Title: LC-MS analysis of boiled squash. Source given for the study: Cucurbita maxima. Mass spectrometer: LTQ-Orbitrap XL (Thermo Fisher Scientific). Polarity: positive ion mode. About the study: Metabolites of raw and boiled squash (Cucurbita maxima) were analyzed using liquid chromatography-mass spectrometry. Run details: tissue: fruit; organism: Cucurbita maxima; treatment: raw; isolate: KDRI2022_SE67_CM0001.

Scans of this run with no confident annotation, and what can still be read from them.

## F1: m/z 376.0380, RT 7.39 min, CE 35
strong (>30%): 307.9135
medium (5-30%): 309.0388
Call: Ion formula probably C15H17Cl3N3O2+. A better scan would help confirm this. Some main peaks are unassigned, so the spectrum may be mixed.

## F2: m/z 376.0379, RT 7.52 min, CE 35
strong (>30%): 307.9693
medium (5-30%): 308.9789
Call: Tentatively Prochloraz, CCCN(CCOc1c(Cl)cc(Cl)cc1Cl)C(=O)n1ccnc1 (C15H16Cl3N3O2, [M+H]+). A better scan would help confirm this.
Candidates for C15H16Cl3N3O2 [M+H]+, with the chance of each: Prochloraz, CCCN(CCOc1c(Cl)cc(Cl)cc1Cl)C(=O)n1ccnc1 0.69; not listed 0.31

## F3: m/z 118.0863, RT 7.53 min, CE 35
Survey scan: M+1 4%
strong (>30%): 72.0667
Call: Ion formula probably C5H12NO2+. A better scan would help confirm this. Some main peaks are unassigned, so the spectrum may be mixed.

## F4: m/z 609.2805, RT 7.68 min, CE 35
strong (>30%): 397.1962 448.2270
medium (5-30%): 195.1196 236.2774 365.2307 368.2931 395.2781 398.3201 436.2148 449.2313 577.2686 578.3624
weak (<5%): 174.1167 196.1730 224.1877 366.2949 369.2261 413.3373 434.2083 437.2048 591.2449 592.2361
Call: Tentatively Reserpine, COC(=O)C1C2CC3c4[nH]c5cc(OC)ccc5c4CCN3CC2CC(OC(=O)c2cc(OC)c(OC)c(OC)c2)C1OC (C33H40N2O9, [M+H]+). A better scan would help confirm this.
Candidates for C33H40N2O9 [M+H]+, with the chance of each: Reserpine, COC(=O)C1C2CC3c4[nH]c5cc(OC)ccc5c4CCN3CC2CC(OC(=O)c2cc(OC)c(OC)c(OC)c2)C1OC 0.58; Methoserpidine, COC(=O)C1C2CC3c4[nH]c5ccc(OC)cc5c4CCN3CC2CC(OC(=O)c2cc(OC)c(OC)c(OC)c2)C1OC 0.11; not listed 0.31
Peak formulas, by exact mass: 436.2148: C26H30NO5+; 448.2270: C31H30NO2+

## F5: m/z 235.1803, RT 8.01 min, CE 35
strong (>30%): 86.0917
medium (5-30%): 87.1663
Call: Ion formula probably C14H23N2O+. Some main peaks are unassigned, so the spectrum may be mixed.

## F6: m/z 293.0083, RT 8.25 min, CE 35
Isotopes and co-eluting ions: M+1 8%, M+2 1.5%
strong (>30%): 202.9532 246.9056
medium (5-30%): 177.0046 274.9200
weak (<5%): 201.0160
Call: Likely inorganic or metal-containing ion.

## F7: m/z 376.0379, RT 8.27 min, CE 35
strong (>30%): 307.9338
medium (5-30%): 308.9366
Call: Composition C15H17Cl3N3O2+; not identified further. A better scan would help confirm this. Some main peaks are unassigned, so the spectrum may be mixed.

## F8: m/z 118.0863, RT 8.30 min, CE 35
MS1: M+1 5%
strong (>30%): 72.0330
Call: Ion formula probably C5H12NO2+. A better scan would help confirm this. Some main peaks are unassigned, so the spectrum may be mixed.

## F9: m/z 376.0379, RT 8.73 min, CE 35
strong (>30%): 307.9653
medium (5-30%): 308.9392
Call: Tentatively Prochloraz, CCCN(CCOc1c(Cl)cc(Cl)cc1Cl)C(=O)n1ccnc1 (C15H16Cl3N3O2, [M+H]+). A better scan would help confirm this.
Candidates for C15H16Cl3N3O2 [M+H]+, with the chance of each: Prochloraz, CCCN(CCOc1c(Cl)cc(Cl)cc1Cl)C(=O)n1ccnc1 0.69; not listed 0.31

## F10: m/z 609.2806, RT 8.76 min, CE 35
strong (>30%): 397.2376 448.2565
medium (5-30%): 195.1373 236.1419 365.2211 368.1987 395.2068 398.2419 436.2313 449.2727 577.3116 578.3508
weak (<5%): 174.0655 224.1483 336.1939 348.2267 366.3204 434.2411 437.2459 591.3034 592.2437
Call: Tentatively Reserpine, COC(=O)C1C2CC3c4[nH]c5cc(OC)ccc5c4CCN3CC2CC(OC(=O)c2cc(OC)c(OC)c(OC)c2)C1OC (C33H40N2O9, [M+H]+). A better scan would help confirm this.
Candidates for C33H40N2O9 [M+H]+, with the chance of each: Reserpine, COC(=O)C1C2CC3c4[nH]c5cc(OC)ccc5c4CCN3CC2CC(OC(=O)c2cc(OC)c(OC)c(OC)c2)C1OC 0.52; Methoserpidine, COC(=O)C1C2CC3c4[nH]c5ccc(OC)cc5c4CCN3CC2CC(OC(=O)c2cc(OC)c(OC)c(OC)c2)C1OC 0.07; not listed 0.41
Peak formulas, by exact mass: 195.1373: C12H19O2+; 236.1419: C17H18N+; 365.2211: C23H29N2O2+; 368.1987: C26H26NO+; 395.2068: C21H31O7+; 397.2376: C25H33O4+

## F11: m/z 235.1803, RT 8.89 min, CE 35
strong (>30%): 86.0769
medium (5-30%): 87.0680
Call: Ion formula probably C14H23N2O+. Some main peaks are unassigned, so the spectrum may be mixed.

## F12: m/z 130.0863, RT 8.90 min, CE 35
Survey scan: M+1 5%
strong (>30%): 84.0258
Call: Ion formula probably C6H12NO2+. A better scan would help confirm this. Some main peaks are unassigned, so the spectrum may be mixed.

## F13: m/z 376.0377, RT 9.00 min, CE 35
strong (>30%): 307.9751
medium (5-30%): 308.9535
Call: Tentatively Prochloraz, CCCN(CCOc1c(Cl)cc(Cl)cc1Cl)C(=O)n1ccnc1 (C15H16Cl3N3O2, [M+H]+). Class: Phenol ethers. A better scan would help confirm this.
Candidates for C15H16Cl3N3O2 [M+H]+, with the chance of each: Prochloraz, CCCN(CCOc1c(Cl)cc(Cl)cc1Cl)C(=O)n1ccnc1 0.69; not listed 0.31
Peak formulas, by exact mass: 307.9751: C10H9Cl3N3O2+ (loss of C5H8)

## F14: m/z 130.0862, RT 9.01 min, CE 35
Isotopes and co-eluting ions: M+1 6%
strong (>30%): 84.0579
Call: Composition C6H12NO2+; not identified further. A better scan would help confirm this.

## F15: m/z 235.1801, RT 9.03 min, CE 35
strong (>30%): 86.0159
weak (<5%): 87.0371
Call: Ion formula probably C14H23N2O+.

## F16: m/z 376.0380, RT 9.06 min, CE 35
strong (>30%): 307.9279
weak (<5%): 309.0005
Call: Composition C15H17Cl3N3O2+; not identified further. A better scan would help confirm this. Some main peaks are unassigned, so the spectrum may be mixed.
